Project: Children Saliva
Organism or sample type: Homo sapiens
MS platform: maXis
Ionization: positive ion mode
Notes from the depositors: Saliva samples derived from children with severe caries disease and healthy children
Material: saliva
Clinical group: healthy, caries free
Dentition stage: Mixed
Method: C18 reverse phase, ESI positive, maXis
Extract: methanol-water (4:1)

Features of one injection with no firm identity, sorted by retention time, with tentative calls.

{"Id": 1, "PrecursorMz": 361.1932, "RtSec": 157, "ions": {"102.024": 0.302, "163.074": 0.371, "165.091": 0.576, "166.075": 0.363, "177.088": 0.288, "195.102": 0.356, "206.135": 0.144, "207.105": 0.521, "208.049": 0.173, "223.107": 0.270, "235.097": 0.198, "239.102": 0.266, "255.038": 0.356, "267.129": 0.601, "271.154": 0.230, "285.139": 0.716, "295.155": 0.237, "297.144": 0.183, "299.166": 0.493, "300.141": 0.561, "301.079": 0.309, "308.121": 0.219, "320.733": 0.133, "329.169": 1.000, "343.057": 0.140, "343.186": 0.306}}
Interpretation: Main product ions: 285.139 C17H18FN2O+, 267.129 C17H16FN2+. Ion formula probably C20H26FN2O3+. (p = 0.55)

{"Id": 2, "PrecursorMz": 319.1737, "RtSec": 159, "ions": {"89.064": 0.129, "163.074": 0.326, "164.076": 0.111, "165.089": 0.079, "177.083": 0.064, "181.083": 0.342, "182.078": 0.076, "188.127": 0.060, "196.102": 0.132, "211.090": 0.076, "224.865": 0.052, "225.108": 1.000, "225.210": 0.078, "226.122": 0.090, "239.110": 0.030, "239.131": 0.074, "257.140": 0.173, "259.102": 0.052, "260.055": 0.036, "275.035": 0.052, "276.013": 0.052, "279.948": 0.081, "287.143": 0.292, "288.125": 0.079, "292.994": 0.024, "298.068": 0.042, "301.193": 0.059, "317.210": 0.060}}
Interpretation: Main product ions: 225.108 C8H13N6O2+, 182.078 C4H12N3O5+, 181.083 C5H13N2O5+. Ion formula probably C11H23N6O5+. (p = 0.57).
Chance of each structure for C11H22N6O5 [M+H]+: COCNc1nc(N(CO)COC)nc(N(CO)COC)n1: 10% | COCN(CO)c1nc(NCO)nc(N(COC)COC)n1: 7% | COCN(CO)c1nc(N(C)CO)nc(N(COC)OC)n1: 3% | not listed: 80%

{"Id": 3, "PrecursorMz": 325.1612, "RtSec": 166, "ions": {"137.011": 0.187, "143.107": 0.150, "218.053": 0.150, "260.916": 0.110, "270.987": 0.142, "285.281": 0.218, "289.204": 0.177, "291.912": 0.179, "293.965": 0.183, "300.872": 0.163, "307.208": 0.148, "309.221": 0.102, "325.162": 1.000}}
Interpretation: Ion formula probably C11H22N6NaO4+. Another ion of the same compound would help confirm this.

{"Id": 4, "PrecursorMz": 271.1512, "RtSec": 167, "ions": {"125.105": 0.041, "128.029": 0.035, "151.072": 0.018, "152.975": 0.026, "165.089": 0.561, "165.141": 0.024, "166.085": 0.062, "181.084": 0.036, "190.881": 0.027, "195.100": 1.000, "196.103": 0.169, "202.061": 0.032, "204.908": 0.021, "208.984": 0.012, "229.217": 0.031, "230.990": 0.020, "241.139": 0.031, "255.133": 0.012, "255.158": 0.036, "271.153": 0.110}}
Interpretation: Ion formula probably C10H19N6O3+. Another ion of the same compound would help confirm this. (p = 0.69)

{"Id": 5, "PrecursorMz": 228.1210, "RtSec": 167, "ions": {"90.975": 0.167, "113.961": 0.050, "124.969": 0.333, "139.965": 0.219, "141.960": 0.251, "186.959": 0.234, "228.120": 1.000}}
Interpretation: Ion formula probably C9H19NNaO4+. Another ion of the same compound would help confirm this.

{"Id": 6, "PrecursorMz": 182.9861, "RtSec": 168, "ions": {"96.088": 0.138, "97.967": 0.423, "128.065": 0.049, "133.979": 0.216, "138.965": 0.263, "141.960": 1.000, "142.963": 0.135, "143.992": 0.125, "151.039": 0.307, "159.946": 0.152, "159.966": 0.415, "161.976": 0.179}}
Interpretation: Likely iron adduct ion: FeC5H7N2O2+. (p = 0.70)

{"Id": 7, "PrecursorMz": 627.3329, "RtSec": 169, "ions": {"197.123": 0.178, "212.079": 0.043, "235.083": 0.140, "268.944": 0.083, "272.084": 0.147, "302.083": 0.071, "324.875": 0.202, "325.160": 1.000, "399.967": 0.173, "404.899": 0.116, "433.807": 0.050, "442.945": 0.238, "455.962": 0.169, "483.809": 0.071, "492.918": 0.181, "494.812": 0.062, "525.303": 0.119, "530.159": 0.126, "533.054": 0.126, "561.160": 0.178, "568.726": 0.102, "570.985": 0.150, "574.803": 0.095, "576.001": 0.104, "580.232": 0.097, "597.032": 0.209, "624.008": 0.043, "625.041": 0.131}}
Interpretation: Ion formula probably C22H44N12NaO8+. Another ion of the same compound would help confirm this. Much of the strong signal is not assigned to this ion.

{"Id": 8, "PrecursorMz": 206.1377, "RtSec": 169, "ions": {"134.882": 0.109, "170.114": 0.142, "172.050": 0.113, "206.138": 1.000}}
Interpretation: The ion is C9H20NO4+. This scan alone may not settle the call.

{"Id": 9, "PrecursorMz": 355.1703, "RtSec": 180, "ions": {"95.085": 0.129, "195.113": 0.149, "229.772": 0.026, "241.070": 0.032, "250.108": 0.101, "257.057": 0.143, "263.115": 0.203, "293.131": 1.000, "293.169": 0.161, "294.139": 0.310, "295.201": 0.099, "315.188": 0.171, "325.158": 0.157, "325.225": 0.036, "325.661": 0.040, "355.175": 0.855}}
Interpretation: Mass differences fit CH2O to 325.158. By mass alone: 95.085 C7H11+.

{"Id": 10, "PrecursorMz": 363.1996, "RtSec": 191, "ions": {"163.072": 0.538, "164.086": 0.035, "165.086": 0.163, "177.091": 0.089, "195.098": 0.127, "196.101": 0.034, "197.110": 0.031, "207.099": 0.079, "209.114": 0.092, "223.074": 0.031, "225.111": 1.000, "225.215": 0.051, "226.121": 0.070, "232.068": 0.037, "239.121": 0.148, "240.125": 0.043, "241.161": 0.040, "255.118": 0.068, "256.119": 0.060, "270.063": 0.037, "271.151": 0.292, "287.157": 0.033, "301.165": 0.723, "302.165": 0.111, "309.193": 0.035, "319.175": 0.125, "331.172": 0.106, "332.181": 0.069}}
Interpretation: Mass differences fit CH4O to 331.172. Fragments: 331.172 C12H23N6O5+, 271.151 C10H19N6O3+, 209.114 C7H17N2O5+, 165.086 C5H13N2O4+. Ion C13H27N6O6+, likely [M+H]+ of C13H26N6O6; structure open. (p = 0.78).
Chance of each structure for C13H26N6O6 [M+H]+: COCN(CO)c1nc(N(CO)COC)nc(N(COC)COC)n1: 51% | COCN(COC)c1nc(N(CO)CO)nc(N(COC)COC)n1: 8% | not listed: 41%

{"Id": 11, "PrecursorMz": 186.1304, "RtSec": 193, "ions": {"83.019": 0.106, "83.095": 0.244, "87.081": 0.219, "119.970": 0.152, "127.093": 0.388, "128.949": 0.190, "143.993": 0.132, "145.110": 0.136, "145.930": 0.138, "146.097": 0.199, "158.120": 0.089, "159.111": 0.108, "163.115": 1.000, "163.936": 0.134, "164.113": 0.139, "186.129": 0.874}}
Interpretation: No annotation.

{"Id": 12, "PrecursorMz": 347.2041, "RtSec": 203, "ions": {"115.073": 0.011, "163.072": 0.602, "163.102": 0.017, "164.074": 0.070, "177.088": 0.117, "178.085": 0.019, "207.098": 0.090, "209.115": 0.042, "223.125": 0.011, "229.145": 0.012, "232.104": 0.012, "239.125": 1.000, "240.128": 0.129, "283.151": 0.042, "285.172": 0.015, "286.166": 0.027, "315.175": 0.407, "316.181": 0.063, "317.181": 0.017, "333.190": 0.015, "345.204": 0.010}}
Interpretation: Fragment formulas: 283.151 C11H19N6O3+, 207.098 C7H15N2O5+. Tentatively COCNc1nc(N(COC)COC)nc(N(COC)COC)n1 (C13H26N6O5, [M+H]+). (p = 0.68).
Chance of each structure for C13H26N6O5 [M+H]+: COCNc1nc(N(COC)COC)nc(N(COC)COC)n1: 68% | not listed: 32%

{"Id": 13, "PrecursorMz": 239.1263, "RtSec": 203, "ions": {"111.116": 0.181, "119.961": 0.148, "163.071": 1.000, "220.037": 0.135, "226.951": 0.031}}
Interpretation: Ion formula probably C11H20NaO4+. This scan alone may not settle the call.

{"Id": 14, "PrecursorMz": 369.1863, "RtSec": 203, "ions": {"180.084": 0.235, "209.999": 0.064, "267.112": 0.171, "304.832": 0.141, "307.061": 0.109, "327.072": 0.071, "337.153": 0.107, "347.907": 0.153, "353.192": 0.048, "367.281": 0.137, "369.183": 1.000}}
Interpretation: The ion is C13H26N6NaO5+. Another ion of the same compound would help confirm this.

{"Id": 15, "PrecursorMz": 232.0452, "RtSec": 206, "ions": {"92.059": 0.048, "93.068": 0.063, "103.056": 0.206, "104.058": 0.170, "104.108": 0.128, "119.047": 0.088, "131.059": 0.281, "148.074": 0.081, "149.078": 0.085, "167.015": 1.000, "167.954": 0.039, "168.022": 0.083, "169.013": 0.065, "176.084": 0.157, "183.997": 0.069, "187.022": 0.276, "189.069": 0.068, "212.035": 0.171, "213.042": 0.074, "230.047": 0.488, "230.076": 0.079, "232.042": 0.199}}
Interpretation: Mass differences fit CH3NO to 187.022. The ion is C9H11FNO3S+. Likely class: Benzene and substituted derivatives. This scan alone may not settle the call. (p = 0.97)

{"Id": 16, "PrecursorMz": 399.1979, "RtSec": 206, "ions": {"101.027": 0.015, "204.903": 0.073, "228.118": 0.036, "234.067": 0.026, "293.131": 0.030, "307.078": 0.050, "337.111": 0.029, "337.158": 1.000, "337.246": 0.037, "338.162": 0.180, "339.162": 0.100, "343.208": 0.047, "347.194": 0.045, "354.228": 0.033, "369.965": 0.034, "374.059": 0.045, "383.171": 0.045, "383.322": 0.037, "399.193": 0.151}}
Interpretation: Fragments: 347.194 C14H27N4O6+, 337.158 C12H22N6NaO4+. [M+Na]+ of C14H28N6O6; a weak lead is COCN(CO)c1nc(N(COC)COC)nc(N(COC)COC)n1 or something close to it. (p = 0.51).
Chance of each structure for C14H28N6O6 [M+Na]+: COCN(CO)c1nc(N(COC)COC)nc(N(COC)COC)n1: 45% | not listed: 55%

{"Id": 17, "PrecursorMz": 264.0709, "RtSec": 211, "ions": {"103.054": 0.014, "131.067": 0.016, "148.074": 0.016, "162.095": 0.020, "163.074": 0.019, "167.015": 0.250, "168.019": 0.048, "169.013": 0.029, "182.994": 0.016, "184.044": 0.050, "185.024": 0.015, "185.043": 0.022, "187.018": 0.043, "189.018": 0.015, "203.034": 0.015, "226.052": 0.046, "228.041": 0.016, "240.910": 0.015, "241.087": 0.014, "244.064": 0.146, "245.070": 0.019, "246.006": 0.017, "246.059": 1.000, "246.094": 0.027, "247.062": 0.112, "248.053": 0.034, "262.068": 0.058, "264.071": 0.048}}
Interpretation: Mass differences fit H2O to 246.059, HF to 244.064. Ion formula probably C10H15FNO4S+. Another ion of the same compound would help confirm this. (p = 0.73)

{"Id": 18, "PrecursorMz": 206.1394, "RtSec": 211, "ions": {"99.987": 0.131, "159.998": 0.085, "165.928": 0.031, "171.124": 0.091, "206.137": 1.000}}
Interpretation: Ion formula probably C9H20NO4+. This scan alone may not settle the call.

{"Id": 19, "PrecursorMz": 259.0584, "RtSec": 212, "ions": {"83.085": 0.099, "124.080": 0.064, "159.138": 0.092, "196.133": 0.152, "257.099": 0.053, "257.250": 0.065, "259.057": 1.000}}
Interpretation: Ion formula probably C12H12NaO5+. Another ion of the same compound would help confirm this.
